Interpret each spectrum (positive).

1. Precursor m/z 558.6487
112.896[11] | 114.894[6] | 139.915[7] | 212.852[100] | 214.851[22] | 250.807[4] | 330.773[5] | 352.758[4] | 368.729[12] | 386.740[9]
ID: Likely inorganic or metal-containing ion. Elutes at 0.2 min.

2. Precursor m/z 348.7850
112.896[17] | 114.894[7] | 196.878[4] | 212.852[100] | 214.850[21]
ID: Likely inorganic or metal-containing ion. Elutes at 0.2 min.

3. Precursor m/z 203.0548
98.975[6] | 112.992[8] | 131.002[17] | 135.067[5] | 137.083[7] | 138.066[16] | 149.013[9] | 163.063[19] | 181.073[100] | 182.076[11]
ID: Composition C7H8N4NaO2+; not identified further. Another ion of the same compound would help confirm this. Some main peaks are unassigned, so the spectrum may be mixed. Elutes at 1.4 min.

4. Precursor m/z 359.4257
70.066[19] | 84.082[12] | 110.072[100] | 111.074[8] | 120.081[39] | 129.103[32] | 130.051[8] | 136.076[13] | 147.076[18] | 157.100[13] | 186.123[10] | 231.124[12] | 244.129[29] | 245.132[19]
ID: Low-mass fragments fit 130.051 C5H8NO3+, 120.081 C8H10N+, 84.082 C5H10N+, 70.066 C4H8N+. Possible markers: 120.081 (phenylalanine immonium), 70.066 (proline immonium). No formula scored well. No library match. Elutes at 0.7 min.

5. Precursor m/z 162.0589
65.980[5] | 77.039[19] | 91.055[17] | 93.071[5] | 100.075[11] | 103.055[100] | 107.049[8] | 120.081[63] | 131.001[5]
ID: No formula scored well. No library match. Elutes at 0.7 min.

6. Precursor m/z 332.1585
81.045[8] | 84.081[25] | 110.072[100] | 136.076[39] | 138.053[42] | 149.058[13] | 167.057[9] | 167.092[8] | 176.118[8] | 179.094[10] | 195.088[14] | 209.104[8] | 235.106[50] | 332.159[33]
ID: Best ion formula, uncertain: C15H23N3NaO4+. Another ion of the same compound would help confirm this. Elutes at 0.6 min.
Peak formulas, by exact mass: 81.045 C4H5N2+; 84.081 C5H10N+; 110.072 C5H8N3+; 136.076 C8H10NO+; 149.058 C7H10NaO2+; 176.118 C10H14N3+; 235.106 C10H16N2NaO3+ loss of C5H7NO; 332.159 C15H23N3NaO4+ precursor

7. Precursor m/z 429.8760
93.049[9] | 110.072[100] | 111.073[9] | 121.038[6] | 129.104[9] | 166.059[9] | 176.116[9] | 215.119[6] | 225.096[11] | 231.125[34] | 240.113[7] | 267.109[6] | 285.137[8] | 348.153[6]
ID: Low-mass fragments fit 129.104 C6H13N2O+. No formula scored well. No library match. Elutes at 0.8 min.

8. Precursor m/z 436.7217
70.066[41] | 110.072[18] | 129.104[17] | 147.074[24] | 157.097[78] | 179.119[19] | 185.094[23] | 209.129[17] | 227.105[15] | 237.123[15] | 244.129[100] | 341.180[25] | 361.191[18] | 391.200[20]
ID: Low-mass fragments fit 129.104 C6H13N2O+, 70.066 C4H8N+. Possible markers: 70.066 (proline immonium). No formula scored well. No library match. Elutes at 0.8 min.

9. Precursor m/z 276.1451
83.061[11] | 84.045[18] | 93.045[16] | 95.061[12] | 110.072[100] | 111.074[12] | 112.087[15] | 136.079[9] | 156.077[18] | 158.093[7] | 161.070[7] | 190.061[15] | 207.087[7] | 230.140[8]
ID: Best ion formula, uncertain: C12H22NO6+. This scan alone may not settle the call. Elutes at 0.5 min.
Peak formulas, by exact mass: 84.045 C4H6NO+; 207.087 C8H15O6+ loss of C4H7N; 230.140 C11H20NO4+ loss of CH2O2

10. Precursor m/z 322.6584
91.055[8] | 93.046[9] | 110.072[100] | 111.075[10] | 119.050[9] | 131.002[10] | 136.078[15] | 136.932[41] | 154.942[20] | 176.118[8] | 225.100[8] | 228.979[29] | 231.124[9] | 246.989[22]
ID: Low-mass fragments fit 91.055 C7H7+. No formula scored well. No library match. Elutes at 1.0 min.

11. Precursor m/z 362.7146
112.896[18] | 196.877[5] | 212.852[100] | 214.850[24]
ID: Likely inorganic or metal-containing ion. Elutes at 0.2 min.

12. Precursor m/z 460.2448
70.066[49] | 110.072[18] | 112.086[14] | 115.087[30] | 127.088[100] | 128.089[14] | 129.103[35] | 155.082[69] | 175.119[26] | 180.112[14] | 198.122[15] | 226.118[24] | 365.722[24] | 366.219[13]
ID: Low-mass fragments fit 115.087 C5H11N2O+, 70.066 C4H8N+. Possible markers: 70.066 (proline immonium). Formula candidates: C24H34N3O6+ (score 0.16, explains 79%). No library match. Elutes at 0.8 min.

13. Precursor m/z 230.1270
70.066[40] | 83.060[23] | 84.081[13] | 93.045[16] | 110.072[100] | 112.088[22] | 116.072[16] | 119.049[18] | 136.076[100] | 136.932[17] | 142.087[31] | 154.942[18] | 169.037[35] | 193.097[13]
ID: Low-mass fragments fit 84.081 C5H10N+, 70.066 C4H8N+. Possible markers: 70.066 (proline immonium). No formula scored well. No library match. Elutes at 0.4 min.

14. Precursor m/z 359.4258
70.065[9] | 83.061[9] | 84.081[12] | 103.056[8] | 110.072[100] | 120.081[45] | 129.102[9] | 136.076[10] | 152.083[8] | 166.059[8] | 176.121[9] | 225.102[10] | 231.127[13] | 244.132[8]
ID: Low-mass fragments fit 120.081 C8H10N+, 103.056 C8H7+, 84.081 C5H10N+, 83.061 C4H7N2+, 70.065 C4H8N+. Possible markers: 120.081 (phenylalanine immonium). No formula scored well. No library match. Elutes at 1.2 min.

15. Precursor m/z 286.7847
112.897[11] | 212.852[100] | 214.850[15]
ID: Likely inorganic or metal-containing ion. Elutes at 0.2 min.

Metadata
Organism: Homo sapiens
Mass spectrometer: maXis
Time: time point 7
Extract: methanol
Material: saliva
Study: SEED - Saliva Metabolomics
